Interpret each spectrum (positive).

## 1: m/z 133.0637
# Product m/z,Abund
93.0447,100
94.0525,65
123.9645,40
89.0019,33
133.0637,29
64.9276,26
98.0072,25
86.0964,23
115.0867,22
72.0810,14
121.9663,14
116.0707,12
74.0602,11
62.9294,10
Low-mass fragments fit 86.0964 C5H12N+, 72.0810 C4H10N+. Elutes at 4.8 min.

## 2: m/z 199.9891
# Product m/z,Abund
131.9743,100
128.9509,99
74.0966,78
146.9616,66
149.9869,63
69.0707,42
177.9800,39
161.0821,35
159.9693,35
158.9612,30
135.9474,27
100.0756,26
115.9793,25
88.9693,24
Likely inorganic or metal-containing ion. Elutes at 4.5 min.

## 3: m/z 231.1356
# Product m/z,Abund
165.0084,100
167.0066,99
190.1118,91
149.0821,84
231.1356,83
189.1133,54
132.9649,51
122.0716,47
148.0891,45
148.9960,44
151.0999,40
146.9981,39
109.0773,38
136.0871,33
Ion formula C11H15N6+; adduct and structure open. This ion alone may not settle the call. Much of the strong signal is not assigned to this ion. Elutes at 6.8 min.

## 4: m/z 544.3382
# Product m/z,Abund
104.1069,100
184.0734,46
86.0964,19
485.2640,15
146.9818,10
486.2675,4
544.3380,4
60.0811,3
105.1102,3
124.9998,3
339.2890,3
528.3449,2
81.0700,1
Ion C26H52NNaO7P+, likely [M+Na]+ of C26H52NO7P; structure open. Elutes at 3.8 min.
Fragment ions: m/z 544.3380 C26H52NNaO7P+ (precursor); m/z 485.2640 C23H43NaO7P+ loss of C3H9N; m/z 146.9818 C2H5NaO4P+; m/z 104.1069 C5H14NO+; m/z 86.0964 C5H12N+

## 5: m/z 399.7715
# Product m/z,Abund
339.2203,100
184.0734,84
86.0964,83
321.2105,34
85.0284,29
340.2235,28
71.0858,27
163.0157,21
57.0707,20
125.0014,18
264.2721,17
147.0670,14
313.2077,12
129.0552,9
Low-mass fragments fit 86.0964 C5H12N+, 85.0284 C4H5O2+, 71.0858 C5H11+, 57.0707 C4H9+. Elutes at 4.7 min.

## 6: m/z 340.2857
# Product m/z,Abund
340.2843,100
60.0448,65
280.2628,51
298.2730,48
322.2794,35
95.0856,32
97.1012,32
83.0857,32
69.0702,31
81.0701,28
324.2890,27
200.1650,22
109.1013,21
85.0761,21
Ion C20H38NO3+, likely [M+H]+ of C20H37NO3; structure open. Likely class: Fatty Acyls. Elutes at 5.7 min.
Fragment ions: m/z 340.2843 C20H38NO3+ (precursor); m/z 298.2730 C18H36NO2+ loss of C2H2O; m/z 280.2628 C18H34NO+ loss of C2H4O2; m/z 200.1650 C11H22NO2+ loss of C9H16O; m/z 109.1013 C8H13+; m/z 97.1012 C7H13+; m/z 95.0856 C7H11+; m/z 83.0857 C6H11+; m/z 81.0701 C6H9+; m/z 69.0702 C5H9+; m/z 60.0448 C2H6NO+

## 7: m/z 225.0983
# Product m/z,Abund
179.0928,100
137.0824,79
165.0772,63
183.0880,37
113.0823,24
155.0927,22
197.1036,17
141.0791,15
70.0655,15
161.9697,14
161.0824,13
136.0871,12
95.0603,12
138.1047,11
Ion C9H13N4O3+, likely [M+H]+ of C9H12N4O3; structure open. Elutes at 6.0 min.
Fragment ions: m/z 197.1036 C8H13N4O2+ loss of CO; m/z 183.0880 C7H11N4O2+ loss of C2H2O; m/z 179.0928 C8H11N4O+ loss of CH2O2; m/z 165.0772 C7H9N4O+ loss of C2H4O2; m/z 161.0824 C8H9N4+ loss of CH2O2 + H2O; m/z 155.0927 C6H11N4O+ loss of C3H2O2; m/z 137.0824 C6H9N4+ loss of C3H4O3; m/z 136.0871 C7H10N3+ loss of C2H3NO3; m/z 113.0823 C4H9N4+ loss of C5H4O3; m/z 95.0603 C5H7N2+ loss of C4H6N2O3; m/z 70.0655 C4H8N+ loss of C5H5N3O3

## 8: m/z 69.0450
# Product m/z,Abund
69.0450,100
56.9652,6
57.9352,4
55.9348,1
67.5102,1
Ion formula C3H5N2+; adduct and structure open. May be an in-source fragment. Elutes at 7.8 min.

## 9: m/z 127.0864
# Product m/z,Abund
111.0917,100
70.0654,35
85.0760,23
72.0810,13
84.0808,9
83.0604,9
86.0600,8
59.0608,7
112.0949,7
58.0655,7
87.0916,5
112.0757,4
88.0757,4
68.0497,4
Ion formula C6H11N2O+; adduct and structure open. Elutes at 4.9 min.

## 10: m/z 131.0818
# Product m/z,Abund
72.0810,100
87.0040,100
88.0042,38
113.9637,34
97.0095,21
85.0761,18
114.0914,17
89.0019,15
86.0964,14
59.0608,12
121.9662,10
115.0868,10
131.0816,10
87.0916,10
Ion C5H11N2O2+, likely [M+H]+ of C5H10N2O2; structure open. Much of the strong signal is not assigned to this ion. Elutes at 5.3 min.

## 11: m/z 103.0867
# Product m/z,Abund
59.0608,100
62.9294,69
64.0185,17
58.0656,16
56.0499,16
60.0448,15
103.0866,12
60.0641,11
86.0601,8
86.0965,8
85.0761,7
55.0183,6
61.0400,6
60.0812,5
Ion C4H11N2O+, likely [M+H]+ of C4H10N2O; structure open. Elutes at 6.3 min.
Fragment ions: m/z 103.0866 C4H11N2O+ (precursor); m/z 86.0601 C4H8NO+ loss of NH3; m/z 85.0761 C4H9N2+ loss of H2O; m/z 60.0812 C3H10N+ loss of HNCO; m/z 60.0448 C2H6NO+ loss of C2H5N; m/z 59.0608 C2H7N2+ loss of C2H4O; m/z 58.0656 C3H8N+ loss of CH3NO; m/z 56.0499 C3H6N+ loss of CH5NO; m/z 55.0183 C3H3O+ loss of CH8N2

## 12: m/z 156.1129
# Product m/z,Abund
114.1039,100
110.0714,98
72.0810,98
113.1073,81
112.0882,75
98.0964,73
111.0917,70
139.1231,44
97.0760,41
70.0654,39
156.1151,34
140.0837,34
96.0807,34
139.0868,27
Ion formula C7H14N3O+; adduct and structure open. Elutes at 5.1 min.
Fragment ions: m/z 139.0868 C7H11N2O+ loss of NH3; m/z 113.1073 C6H13N2+ loss of HNCO; m/z 111.0917 C6H11N2+ loss of CH3NO; m/z 110.0714 C5H8N3+ loss of C2H6O; m/z 98.0964 C6H12N+ loss of CH2N2O; m/z 97.0760 C5H9N2+ loss of C2H5NO; m/z 96.0807 C6H10N+ loss of CH4N2O; m/z 72.0810 C4H10N+ loss of C3H4N2O; m/z 70.0654 C4H8N+ loss of C3H6N2O

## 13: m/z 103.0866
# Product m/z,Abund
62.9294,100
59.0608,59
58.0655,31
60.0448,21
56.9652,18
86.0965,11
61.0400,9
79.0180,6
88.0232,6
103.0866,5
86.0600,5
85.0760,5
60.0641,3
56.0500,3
Ion C4H11N2O+, likely [M+H]+ of C4H10N2O; structure open. Much of the strong signal is not assigned to this ion. Elutes at 4.6 min.

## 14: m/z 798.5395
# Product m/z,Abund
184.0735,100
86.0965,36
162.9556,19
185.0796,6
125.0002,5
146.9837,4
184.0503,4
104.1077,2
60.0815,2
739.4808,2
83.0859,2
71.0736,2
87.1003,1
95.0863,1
Tentatively the lipid PC 34:1 (C42H82NO8P, [M+K]+). This ion alone may not settle the call. Elutes at 4.7 min.
Fragment ions: m/z 162.9556 C2H5KO4P+; m/z 86.0965 C5H12N+

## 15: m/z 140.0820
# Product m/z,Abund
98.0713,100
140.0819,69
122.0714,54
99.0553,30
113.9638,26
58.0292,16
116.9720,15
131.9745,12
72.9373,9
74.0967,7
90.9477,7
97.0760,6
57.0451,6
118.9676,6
Ion C6H10N3O+, likely [M+H]+ of C6H9N3O; structure open. Elutes at 4.3 min.
Fragment ions: m/z 140.0819 C6H10N3O+ (precursor); m/z 122.0714 C6H8N3+ loss of H2O; m/z 99.0553 C4H7N2O+ loss of C2H3N; m/z 98.0713 C4H8N3+ loss of C2H2O; m/z 97.0760 C5H9N2+ loss of HNCO; m/z 58.0292 C2H4NO+ loss of C4H6N2; m/z 57.0451 C2H5N2+ loss of C4H5NO

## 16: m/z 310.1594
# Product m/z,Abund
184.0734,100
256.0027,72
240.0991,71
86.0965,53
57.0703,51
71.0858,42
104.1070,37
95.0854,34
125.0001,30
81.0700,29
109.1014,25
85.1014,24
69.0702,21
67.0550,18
Low-mass fragments fit 109.1014 C8H13+, 104.1070 C5H14NO+, 95.0854 C7H11+, 86.0965 C5H12N+, 85.1014 C6H13+, 81.0700 C6H9+, 71.0858 C5H11+, 69.0702 C5H9+, 67.0550 C5H7+, 57.0703 C4H9+. Elutes at 4.1 min.

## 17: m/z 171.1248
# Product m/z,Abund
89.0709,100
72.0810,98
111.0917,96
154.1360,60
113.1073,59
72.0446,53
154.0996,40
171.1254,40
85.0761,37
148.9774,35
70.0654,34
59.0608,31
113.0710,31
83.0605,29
Ion C7H15N4O+, likely [M+H]+ of C7H14N4O; structure open. Elutes at 4.1 min.
Fragment ions: m/z 171.1254 C7H15N4O+ (precursor); m/z 113.1073 C6H13N2+ loss of CH2N2O; m/z 113.0710 C5H9N2O+ loss of C2H6N2; m/z 111.0917 C6H11N2+ loss of CH4N2O; m/z 89.0709 C3H9N2O+ loss of C4H6N2; m/z 85.0761 C4H9N2+ loss of C3H6N2O; m/z 83.0605 C4H7N2+ loss of C3H8N2O; m/z 72.0810 C4H10N+ loss of C3H5N3O; m/z 72.0446 C3H6NO+ loss of C4H9N3; m/z 70.0654 C4H8N+ loss of C3H7N3O; m/z 59.0608 C2H7N2+ loss of C5H8N2O

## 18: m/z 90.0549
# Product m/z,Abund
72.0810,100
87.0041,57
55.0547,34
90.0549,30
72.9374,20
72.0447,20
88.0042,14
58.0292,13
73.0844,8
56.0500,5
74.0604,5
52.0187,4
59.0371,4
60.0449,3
Best ion formula, uncertain: C3H8NO2+. A better scan would help confirm this. Much of the strong signal is not assigned to this ion. Elutes at 5.5 min.

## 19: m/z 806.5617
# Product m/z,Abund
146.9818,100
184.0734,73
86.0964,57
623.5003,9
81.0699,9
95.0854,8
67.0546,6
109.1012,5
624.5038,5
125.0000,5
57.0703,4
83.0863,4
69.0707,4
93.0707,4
Low-mass fragments fit 109.1012 C8H13+, 95.0854 C7H11+, 86.0964 C5H12N+, 81.0699 C6H9+, 67.0546 C5H7+. Elutes at 6.4 min.

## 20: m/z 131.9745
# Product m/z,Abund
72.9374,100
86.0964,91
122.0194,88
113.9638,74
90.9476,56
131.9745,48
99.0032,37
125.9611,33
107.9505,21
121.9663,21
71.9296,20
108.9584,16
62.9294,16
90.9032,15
Reads as iron adduct ion (FeC2H6NO2+). Elutes at 8.9 min.

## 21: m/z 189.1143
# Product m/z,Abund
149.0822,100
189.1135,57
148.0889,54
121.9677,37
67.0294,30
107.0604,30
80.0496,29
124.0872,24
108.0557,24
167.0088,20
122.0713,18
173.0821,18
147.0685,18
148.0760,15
Best ion formula, uncertain: C10H13N4+. A better scan would help confirm this. Elutes at 5.4 min.
Fragment ions: m/z 189.1135 C10H13N4+ (precursor); m/z 173.0821 C9H9N4+ loss of CH4; m/z 149.0822 C7H9N4+ loss of C3H4; m/z 124.0872 C6H10N3+ loss of C4H3N; m/z 122.0713 C6H8N3+ loss of C4H5N; m/z 108.0557 C5H6N3+ loss of C5H7N; m/z 107.0604 C6H7N2+ loss of C4H6N2; m/z 80.0496 C5H6N+ loss of C5H7N3; m/z 67.0294 C3H3N2+ loss of C7H10N2

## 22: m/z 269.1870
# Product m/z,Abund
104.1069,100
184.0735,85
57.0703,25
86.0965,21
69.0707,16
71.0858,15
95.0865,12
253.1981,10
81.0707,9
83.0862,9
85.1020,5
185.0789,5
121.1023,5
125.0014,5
Low-mass fragments fit 104.1069 C5H14NO+, 95.0865 C7H11+, 86.0965 C5H12N+, 85.1020 C6H13+, 83.0862 C6H11+, 81.0707 C6H9+, 71.0858 C5H11+, 69.0707 C5H9+, 57.0703 C4H9+. Elutes at 4.2 min.

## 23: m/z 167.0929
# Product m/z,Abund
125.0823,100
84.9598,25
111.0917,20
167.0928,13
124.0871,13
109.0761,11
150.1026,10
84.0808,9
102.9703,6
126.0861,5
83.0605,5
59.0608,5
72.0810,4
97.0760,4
Ion C7H11N4O+, likely [M+H]+ of C7H10N4O; structure open. Elutes at 3.9 min.
Fragment ions: m/z 167.0928 C7H11N4O+ (precursor); m/z 125.0823 C5H9N4+ loss of C2H2O; m/z 124.0871 C6H10N3+ loss of HNCO; m/z 111.0917 C6H11N2+ loss of CN2O; m/z 109.0761 C6H9N2+ loss of CH2N2O; m/z 97.0760 C5H9N2+ loss of C2H2N2O; m/z 84.0808 C5H10N+ loss of C2HN3O; m/z 83.0605 C4H7N2+ loss of C3H4N2O; m/z 72.0810 C4H10N+ loss of C3HN3O; m/z 59.0608 C2H7N2+ loss of C5H4N2O
Candidates for C7H10N4O [M+H]+, with the chance of each: CC(=O)Nc1nnc(C)c(C)n1 (in silico) (7%); CC(=O)Nc1nc(C)nc(C)n1 (in silico) (4%); something else (89%)

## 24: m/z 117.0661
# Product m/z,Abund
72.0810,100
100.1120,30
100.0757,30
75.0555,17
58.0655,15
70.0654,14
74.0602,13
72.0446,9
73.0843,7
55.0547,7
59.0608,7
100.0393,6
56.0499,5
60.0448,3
Ion C4H9N2O2+, likely [M+H]+ of C4H8N2O2; structure open. Much of the strong signal is not assigned to this ion. Elutes at 5.2 min.

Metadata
Organism or sample type: Mus musculus
MS platform: Q-Exactive
Preparation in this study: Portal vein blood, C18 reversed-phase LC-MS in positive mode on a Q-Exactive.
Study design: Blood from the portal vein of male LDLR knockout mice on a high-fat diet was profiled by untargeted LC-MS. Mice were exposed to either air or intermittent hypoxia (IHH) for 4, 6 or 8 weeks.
Sample: treatment: air (control); method: C18 reversed-phase, positive mode, Q-Exactive; material: portal vein blood; genotype: LDLR knockout; time: 8 weeks; latitude and longitude as deposited: 32.84 N, 117.26 W; medium: high-fat diet
Project: Mouse Blood Metabolites
Tags: Mouse, Blood
